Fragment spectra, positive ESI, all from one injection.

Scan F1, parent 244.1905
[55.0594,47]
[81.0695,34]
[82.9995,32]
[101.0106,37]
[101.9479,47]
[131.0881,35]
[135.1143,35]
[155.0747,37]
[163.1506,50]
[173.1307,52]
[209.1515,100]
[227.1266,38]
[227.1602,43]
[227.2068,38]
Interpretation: Ion C13H26NO3+, likely [M+H]+ of C13H25NO3; structure open. Much of the strong signal is not assigned to this ion. Observed at 186 s.

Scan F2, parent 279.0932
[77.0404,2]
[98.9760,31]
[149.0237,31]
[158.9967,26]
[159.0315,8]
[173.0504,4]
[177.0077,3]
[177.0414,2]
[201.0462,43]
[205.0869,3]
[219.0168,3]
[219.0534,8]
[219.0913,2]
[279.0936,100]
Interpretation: Triphenylphosphine oxide, O=P(c1ccccc1)(c1ccccc1)c1ccccc1 or a close isomer (C18H15OP, [M+H]+). Observed at 187 s.

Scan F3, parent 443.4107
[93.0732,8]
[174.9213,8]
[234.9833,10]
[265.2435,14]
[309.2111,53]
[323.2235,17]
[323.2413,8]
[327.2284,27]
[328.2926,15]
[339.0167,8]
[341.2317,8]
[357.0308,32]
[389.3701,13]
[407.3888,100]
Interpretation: The ion is C27H55O4+. A better scan would help confirm this. Observed at 187 s.

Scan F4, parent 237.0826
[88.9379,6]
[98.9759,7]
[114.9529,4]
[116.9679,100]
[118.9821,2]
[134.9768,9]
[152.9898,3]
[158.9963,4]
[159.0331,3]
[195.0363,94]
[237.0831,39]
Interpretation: Reads as calcium adduct ion (CaC8H21O3S+). (p = 0.93). Observed at 189 s.

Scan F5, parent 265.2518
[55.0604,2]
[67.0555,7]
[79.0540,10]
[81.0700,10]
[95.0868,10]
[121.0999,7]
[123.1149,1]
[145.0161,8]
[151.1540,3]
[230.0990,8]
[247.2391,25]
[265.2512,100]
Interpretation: Low-mass fragments fit 81.0700 C6H9+, 79.0540 C6H7+. Observed at 189 s.

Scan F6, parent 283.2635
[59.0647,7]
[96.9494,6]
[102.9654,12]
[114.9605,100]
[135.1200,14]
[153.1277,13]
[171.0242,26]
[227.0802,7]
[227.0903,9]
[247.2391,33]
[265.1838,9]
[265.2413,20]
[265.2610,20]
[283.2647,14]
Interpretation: The ion is C18H35O2+. Much of the strong signal is not assigned to this ion. Observed at 189 s.

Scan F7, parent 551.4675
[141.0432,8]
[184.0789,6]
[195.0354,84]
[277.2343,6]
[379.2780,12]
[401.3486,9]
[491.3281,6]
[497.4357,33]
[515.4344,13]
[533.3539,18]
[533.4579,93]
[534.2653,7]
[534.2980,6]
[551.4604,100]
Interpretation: Mass differences fit H2O to 533.4579, 3 H2O to 497.4357. Observed at 190 s.

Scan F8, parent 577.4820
[119.0842,10]
[120.0902,3]
[195.0375,4]
[405.3826,5]
[435.3556,5]
[449.3608,9]
[465.3424,4]
[497.4260,5]
[517.3596,4]
[523.4468,12]
[532.2754,31]
[541.4595,11] C36H61O3+
[559.4708,100] C36H63O4+
[577.4818,90] precursor
Interpretation: Ion C36H65O5+, likely [M+H]+ of C36H64O5; structure open. A better scan would help confirm this. (p = 0.71). Observed at 190 s.

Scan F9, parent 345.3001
[57.0724,8]
[71.0861,7] C5H11+
[83.0854,3]
[85.1040,4]
[95.0881,7]
[123.1188,5]
[181.0159,5]
[253.2534,30] C17H33O+
[262.9796,4]
[271.2657,7]
[283.2621,14] C18H35O2+
[327.2906,100] C20H39O3+
[328.0823,39]
[345.2994,30] precursor
Interpretation: Likely the lipid MG 17:0 (C20H40O4, [M+H]+). A better scan would help confirm this. (p = 0.71). Observed at 191 s.

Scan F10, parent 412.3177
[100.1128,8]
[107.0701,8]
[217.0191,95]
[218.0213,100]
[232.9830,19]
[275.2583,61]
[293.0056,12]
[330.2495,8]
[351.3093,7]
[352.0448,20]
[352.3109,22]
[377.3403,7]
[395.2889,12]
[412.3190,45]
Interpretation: Low-mass fragments fit 107.0701 C4H11O3+, 100.1128 C6H14N+. Observed at 193 s.

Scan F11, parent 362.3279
[57.0725,4]
[71.0873,4]
[85.1026,4]
[95.0865,4] C7H11+
[97.1022,2]
[109.1026,3]
[123.1167,2]
[235.2416,2]
[253.2527,27] C17H33O+
[271.2642,6] C17H35O2+
[283.2632,5] C18H35O2+
[327.2900,100] C20H39O3+
[345.3003,51] C20H41O4+
[362.3263,7] precursor
Interpretation: Likely the lipid MG 17:0 (C20H40O4, [M+NH4]+). (p = 0.83). Observed at 195 s.

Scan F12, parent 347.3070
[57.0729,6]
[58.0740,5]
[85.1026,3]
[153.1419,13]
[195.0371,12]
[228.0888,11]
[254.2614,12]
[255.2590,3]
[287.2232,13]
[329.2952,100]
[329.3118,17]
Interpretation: Candidate ion formulas, none certain: C22H39N2O+ 0.51. Top candidate: [M+H]+ of C22H38N2O. Observed at 197 s.

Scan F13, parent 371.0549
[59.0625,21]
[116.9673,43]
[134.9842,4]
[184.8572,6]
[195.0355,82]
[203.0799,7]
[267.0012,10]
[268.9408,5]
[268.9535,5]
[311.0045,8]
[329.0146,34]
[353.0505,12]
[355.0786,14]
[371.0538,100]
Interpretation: Reads as metal adduct ion. A better scan would help confirm this. (p = 0.71). Observed at 197 s.

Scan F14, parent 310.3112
[55.0543,1]
[59.0493,1]
[83.0869,1]
[88.0798,4]
[101.0628,3]
[116.9729,2]
[163.1161,2]
[195.0432,3]
[211.0298,3]
[228.2319,38] C14H30NO+
[237.1075,3]
[293.1905,13]
[310.3109,100] precursor
Interpretation: Tentatively N-cyclohexyltetradecanamide, CCCCCCCCCCCCCC(=O)NC1CCCCC1 or a related isomer (C20H39NO, [M+H]+). A better scan would help confirm this. (p = 0.56). Observed at 199 s.
Chance of each structure for C20H39NO [M+H]+: N-cyclohexyltetradecanamide, CCCCCCCCCCCCCC(=O)NC1CCCCC1 0.56 | other 0.44

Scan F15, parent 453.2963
[81.0730,3]
[217.0212,8]
[239.1482,3]
[253.2609,2]
[259.0680,34]
[271.2560,4]
[327.2888,100] C20H39O3+
[395.2871,3]
[435.2858,31] C22H44O6P+
[435.3905,8]
[436.3685,8]
Interpretation: Ion C22H46O7P+, likely [M+H]+ of C22H45O7P; structure open. (p = 0.75). Observed at 200 s.
Chance of each structure for C22H45O7P [M+H]+: CCCCCCCCCCCCCCCCC(=O)OCC(O)COP(=O)(OC)OC (in silico) 0.16 | other 0.84

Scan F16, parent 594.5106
[195.0376,3]
[279.2318,8] C18H31O2+
[297.2425,3]
[403.3618,3]
[405.3726,12] C27H49O2+
[419.3863,8]
[435.3401,3]
[447.3445,3]
[449.3653,6] C28H49O4+
[477.3926,6] C30H53O4+
[523.4506,11] C36H59O2+
[541.4588,16]
[559.4729,100] C36H63O4+
[577.4818,71] C36H65O5+
Interpretation: Ion C36H68NO5+, likely [M+NH4]+ of C36H64O5; structure open. (p = 0.86). Observed at 201 s.

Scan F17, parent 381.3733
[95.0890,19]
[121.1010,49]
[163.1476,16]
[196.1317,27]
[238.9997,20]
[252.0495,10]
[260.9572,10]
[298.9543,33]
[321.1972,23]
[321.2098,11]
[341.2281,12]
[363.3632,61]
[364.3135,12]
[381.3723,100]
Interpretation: Tentative composition C25H49O2+. Observed at 202 s.

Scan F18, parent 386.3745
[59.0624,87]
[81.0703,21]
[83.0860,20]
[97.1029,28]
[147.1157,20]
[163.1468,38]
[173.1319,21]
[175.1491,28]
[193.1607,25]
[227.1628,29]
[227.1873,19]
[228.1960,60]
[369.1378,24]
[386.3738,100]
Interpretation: Low-mass fragments fit 83.0860 C6H11+, 81.0703 C6H9+. Observed at 202 s.

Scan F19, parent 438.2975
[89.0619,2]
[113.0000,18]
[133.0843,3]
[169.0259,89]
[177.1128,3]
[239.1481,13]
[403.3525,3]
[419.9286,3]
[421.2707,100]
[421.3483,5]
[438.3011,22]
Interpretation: Candidate ion formulas, none certain: C21H45NO6P+ 0.84. If C21H45NO6P+: main product ions: 421.2707 C21H42O6P+, 169.0259 C4H10O5P+, 113.0000 CH6O4P+. Mass differences fit NH3 to 421.2707. Observed at 203 s.

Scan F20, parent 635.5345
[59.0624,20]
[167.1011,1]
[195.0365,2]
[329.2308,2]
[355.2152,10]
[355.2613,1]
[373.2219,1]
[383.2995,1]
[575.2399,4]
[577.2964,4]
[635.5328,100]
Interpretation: Tentative composition C38H71N2O5+. This ion alone may not settle the call. Observed at 204 s.

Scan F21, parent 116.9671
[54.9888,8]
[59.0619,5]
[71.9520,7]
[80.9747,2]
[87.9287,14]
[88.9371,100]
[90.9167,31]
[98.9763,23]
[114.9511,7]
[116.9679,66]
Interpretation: Reads as inorganic or metal-containing ion. (p = 0.80). Observed at 204 s.

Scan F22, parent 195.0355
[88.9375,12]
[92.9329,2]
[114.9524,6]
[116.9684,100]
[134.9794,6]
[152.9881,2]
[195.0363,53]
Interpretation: Reads as inorganic or metal-containing ion. (p = 0.80). Observed at 204 s.

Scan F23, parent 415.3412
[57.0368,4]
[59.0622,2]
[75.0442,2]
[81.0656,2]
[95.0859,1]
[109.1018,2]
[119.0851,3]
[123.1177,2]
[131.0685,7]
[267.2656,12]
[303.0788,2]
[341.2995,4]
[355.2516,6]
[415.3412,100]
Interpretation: Tentative composition C24H47O5+. A better scan would help confirm this. Observed at 205 s.

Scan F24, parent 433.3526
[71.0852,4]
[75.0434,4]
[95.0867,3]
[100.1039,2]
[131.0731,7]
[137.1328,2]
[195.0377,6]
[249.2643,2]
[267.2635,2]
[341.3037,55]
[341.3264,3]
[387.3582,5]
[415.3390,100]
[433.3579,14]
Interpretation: The ion is C24H49O6+. This ion alone may not settle the call. Observed at 205 s.

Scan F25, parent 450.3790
[131.0706,2]
[267.2684,6]
[341.3056,45] C21H41O3+
[415.3427,100] C24H47O5+
[433.3535,19] C24H49O6+
[450.3792,12] precursor
Interpretation: Tentatively 3-(2,3-Dihydroxypropoxy)-2-hydroxypropyl stearate, CCCCCCCCCCCCCCCCCC(=O)OCC(O)COCC(O)CO or a related isomer (C24H48O6, [M+NH4]+). Class: Glycerolipids. (p = 0.65). Observed at 205 s.
Chance of each structure for C24H48O6 [M+NH4]+: 3-(2,3-Dihydroxypropoxy)-2-hydroxypropyl stearate, CCCCCCCCCCCCCCCCCC(=O)OCC(O)COCC(O)CO 0.65 | CC(C)CCCCCCCCCCCCCCC(=O)OCC(O)COCC(O)CO 0.09 | CCCCCCCCCCCCCCCCCC(=O)OC(CO)COCC(O)CO 0.04 | [2-(2,3-dihydroxypropoxy)-3-hydroxypropyl] octadecanoate, CCCCCCCCCCCCCCCCCC(=O)OCC(CO)OCC(O)CO 0.04 | other 0.18

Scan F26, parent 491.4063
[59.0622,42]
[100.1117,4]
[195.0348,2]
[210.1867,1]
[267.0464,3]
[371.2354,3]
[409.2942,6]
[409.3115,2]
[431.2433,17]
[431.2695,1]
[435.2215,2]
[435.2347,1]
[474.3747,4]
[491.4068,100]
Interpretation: The ion is C26H55N2O6+. This ion alone may not settle the call. Observed at 209 s.

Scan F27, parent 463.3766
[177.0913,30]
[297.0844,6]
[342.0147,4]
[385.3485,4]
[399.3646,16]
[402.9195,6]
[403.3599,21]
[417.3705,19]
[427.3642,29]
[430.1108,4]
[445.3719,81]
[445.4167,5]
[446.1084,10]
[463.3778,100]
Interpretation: Tentative composition C29H51O4+. A better scan would help confirm this. Observed at 210 s.

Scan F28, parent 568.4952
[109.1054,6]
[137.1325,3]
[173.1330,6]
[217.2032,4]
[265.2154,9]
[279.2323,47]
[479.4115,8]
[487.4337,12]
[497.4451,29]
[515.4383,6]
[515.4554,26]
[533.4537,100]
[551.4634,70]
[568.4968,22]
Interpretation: Tentative composition C34H66NO5+. Observed at 216 s.

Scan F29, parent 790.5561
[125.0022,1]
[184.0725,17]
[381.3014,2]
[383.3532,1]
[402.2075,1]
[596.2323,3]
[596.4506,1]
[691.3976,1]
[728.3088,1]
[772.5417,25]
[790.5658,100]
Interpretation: Tentative composition C42H81NO10P+. Observed at 217 s.

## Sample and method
Organism: Homo sapiens
Study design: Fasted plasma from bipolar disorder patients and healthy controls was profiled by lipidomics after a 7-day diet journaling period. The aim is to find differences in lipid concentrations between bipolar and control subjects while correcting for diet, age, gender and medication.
Method: positive mode QTOF
Clinical group: bipolar disorder (type I)
Material: fasted plasma
Data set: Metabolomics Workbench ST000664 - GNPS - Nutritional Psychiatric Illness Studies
